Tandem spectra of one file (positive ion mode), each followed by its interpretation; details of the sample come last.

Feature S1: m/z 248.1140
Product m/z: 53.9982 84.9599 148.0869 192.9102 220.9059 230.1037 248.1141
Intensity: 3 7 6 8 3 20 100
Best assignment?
Ion C11H14N5O2+, likely [M+H]+ of C11H13N5O2; structure open. A better scan would help confirm this. Observed at 0.8 min.
Peak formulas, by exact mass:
  53.9982 = C2NO+
  148.0869 = C8H10N3+
  230.1037 = C11H12N5O+
  248.1141 = precursor

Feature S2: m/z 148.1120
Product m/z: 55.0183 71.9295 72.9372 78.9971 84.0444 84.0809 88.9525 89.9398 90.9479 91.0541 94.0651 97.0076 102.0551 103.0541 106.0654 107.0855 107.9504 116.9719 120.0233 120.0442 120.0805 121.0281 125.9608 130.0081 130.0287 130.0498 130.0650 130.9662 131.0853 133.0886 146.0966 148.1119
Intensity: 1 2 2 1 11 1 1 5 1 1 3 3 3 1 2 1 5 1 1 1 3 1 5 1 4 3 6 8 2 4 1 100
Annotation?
Ion formula C10H14N+; adduct and structure open. May be an in-source fragment. Observed at 0.7 min.

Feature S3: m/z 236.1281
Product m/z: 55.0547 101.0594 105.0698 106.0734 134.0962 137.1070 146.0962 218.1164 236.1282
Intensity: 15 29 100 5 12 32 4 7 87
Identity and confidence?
Ion C13H18NO3+, likely [M+H]+ of C13H17NO3; structure open. Observed at 0.8 min.
Chance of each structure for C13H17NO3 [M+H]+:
  0.10 4-hydroxy-1-(2-phenylethyl)pyrrolidine-2-carboxylic acid, O=C(O)C1CC(O)CN1CCc1ccccc1
  0.90 none of these
Peak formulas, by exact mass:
  55.0547 = C4H7+
  101.0594 = C5H9O2+
  105.0698 = C8H9+
  134.0962 = C9H12N+
  236.1282 = precursor

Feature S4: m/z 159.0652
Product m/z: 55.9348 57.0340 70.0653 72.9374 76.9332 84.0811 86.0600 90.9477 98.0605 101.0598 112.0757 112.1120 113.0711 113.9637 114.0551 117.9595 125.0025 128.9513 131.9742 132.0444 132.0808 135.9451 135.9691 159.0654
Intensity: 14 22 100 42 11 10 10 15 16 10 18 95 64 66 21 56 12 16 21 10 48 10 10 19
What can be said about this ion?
Low-mass fragments fit 114.0551 C5H8NO2+, 113.0711 C5H9N2O+, 101.0598 C5H9O2+, 98.0605 C5H8NO+, 86.0600 C4H8NO+, 57.0340 C3H5O+. Observed at 0.6 min.

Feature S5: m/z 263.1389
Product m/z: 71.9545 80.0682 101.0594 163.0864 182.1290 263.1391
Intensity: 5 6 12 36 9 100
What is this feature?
Ion C14H19N2O3+, likely [M+H]+ of C14H18N2O3; structure open. Observed at 0.7 min.
Peak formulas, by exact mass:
  101.0594 = C5H9O2+
  163.0864 = C9H11N2O+
  263.1391 = precursor

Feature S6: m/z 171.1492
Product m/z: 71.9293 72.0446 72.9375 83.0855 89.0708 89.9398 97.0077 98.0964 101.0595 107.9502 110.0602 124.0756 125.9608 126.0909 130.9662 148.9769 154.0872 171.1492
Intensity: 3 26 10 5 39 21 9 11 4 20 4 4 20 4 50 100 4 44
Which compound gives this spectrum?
Tentative composition C9H19N2O+. Much of the strong signal is not assigned to this ion. Observed at 0.7 min.

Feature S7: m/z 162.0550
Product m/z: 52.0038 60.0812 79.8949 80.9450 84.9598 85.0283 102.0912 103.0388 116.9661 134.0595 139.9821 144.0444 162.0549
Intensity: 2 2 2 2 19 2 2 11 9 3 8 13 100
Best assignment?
Ion formula C9H8NO2+; adduct and structure open. Observed at 0.7 min.

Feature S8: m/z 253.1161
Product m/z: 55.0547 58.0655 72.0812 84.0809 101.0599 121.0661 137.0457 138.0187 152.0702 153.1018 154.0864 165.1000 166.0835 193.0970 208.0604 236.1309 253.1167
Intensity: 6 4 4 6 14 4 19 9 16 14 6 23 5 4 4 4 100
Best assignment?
[M+Na]+ of C10H18N2O4; best candidate, uncertain: N,N'-Diacetyl-lysine, CC(=O)NCCCCC(NC(C)=O)C(=O)O. Observed at 0.5 min.
Chance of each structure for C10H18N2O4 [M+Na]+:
  0.59 N,N'-Diacetyl-lysine, CC(=O)NCCCCC(NC(C)=O)C(=O)O
  0.41 none of these
Peak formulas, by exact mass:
  55.0547 = C4H7+
  58.0655 = C3H8N+
  72.0812 = C4H10N+
  84.0809 = C5H10N+
  101.0599 = C5H9O2+
  138.0187 = C6H4NO3+
  152.0702 = C8H10NO2+
  153.1018 = C8H13N2O+
  154.0864 = C8H12NO2+
  165.1000 = C7H14N2NaO+
  166.0835 = C7H13NNaO2+
  193.0970 = C10H13N2O2+
  253.1167 = precursor

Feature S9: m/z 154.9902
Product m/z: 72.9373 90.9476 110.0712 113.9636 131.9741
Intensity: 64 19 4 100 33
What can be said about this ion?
Likely inorganic or metal-containing ion. Observed at 0.6 min.

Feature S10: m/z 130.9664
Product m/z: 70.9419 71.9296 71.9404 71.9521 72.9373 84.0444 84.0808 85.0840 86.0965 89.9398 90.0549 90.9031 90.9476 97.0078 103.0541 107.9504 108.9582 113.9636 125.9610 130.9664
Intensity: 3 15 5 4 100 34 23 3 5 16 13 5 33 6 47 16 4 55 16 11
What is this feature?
Probably not a sample metabolite as such: iron adduct ion, FeC2H5NO2+. Observed at 0.6 min.

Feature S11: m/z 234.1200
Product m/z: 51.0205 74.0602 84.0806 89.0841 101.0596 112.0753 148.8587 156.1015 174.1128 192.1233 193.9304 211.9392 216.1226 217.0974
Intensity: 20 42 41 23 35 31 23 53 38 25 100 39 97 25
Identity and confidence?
Low-mass fragments fit 174.1128 C8H16NO3+, 156.1015 C8H14NO2+, 101.0596 C5H9O2+, 84.0806 C5H10N+, 74.0602 C3H8NO+. Observed at 0.6 min.

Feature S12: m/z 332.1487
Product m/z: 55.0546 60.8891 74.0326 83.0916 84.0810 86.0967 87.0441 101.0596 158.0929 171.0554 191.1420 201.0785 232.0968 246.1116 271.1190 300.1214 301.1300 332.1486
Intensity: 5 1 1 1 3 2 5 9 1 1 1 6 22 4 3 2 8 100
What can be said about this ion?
Tentative composition C18H22NO5+. A better scan would help confirm this. Observed at 0.6 min.
Chance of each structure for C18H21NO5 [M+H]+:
  0.24 Undulatine, COc1c2c(cc3c1OCO3)C13CCN(C2)C1CC(OC)C1OC13
  0.76 none of these
Peak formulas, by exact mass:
  55.0546 = C4H7+
  84.0810 = C5H10N+
  86.0967 = C5H12N+
  87.0441 = C4H7O2+
  101.0596 = C5H9O2+
  191.1420 = C13H19O+
  201.0785 = C12H11NO2+•
  232.0968 = C13H14NO3+
  246.1116 = C14H16NO3+
  301.1300 = C17H19NO4+•
  332.1486 = precursor

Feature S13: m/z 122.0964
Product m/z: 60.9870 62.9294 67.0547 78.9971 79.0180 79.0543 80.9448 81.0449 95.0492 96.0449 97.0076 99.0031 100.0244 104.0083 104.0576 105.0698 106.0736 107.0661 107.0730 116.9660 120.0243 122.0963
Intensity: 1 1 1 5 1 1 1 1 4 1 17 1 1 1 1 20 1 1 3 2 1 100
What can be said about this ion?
Ion formula C8H12N+; adduct and structure open. Observed at 0.7 min.

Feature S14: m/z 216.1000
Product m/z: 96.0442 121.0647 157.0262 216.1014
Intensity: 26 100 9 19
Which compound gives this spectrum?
Ion C13H14NO2+, likely [M+H]+ of C13H13NO2; structure open. Observed at 0.7 min.
Peak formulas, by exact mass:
  96.0442 = C5H6NO+
  121.0647 = C8H9O+
  216.1014 = precursor

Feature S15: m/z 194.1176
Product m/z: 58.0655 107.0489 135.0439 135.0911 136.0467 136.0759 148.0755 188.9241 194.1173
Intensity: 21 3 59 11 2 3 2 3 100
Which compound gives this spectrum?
[M]+ of C11H16NO2; best candidate, uncertain: (4-carboxyphenyl)methyl-trimethylazanium, C[N+](C)(C)Cc1ccc(C(=O)O)cc1. Observed at 0.6 min.
Chance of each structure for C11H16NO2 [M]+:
  0.56 (4-carboxyphenyl)methyl-trimethylazanium, C[N+](C)(C)Cc1ccc(C(=O)O)cc1
  0.06 (3-carboxyphenyl)methyl-trimethylazanium, C[N+](C)(C)Cc1cccc(C(=O)O)c1
  0.38 none of these
Peak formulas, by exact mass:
  58.0655 = C3H8N+
  107.0489 = C7H7O+
  135.0439 = C8H7O2+
  136.0759 = C8H10NO+
  194.1173 = precursor

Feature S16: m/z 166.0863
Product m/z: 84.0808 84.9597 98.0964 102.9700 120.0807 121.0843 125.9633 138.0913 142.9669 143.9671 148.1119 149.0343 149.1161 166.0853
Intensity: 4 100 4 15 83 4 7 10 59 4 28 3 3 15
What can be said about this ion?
Ion formula C9H12NO2+; adduct and structure open. Much of the strong signal is not assigned to this ion. Observed at 0.7 min.

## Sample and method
Organism or sample type: Rattus
Instrument: Q Exactive
Study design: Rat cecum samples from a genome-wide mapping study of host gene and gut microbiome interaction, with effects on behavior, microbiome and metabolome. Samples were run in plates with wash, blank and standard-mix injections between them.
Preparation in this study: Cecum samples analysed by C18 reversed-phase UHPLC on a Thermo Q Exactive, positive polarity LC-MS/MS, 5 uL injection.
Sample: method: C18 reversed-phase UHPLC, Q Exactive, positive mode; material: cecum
Data set: SEED - Rat Cecum
Tags: SEED, CMI, rat, cecum
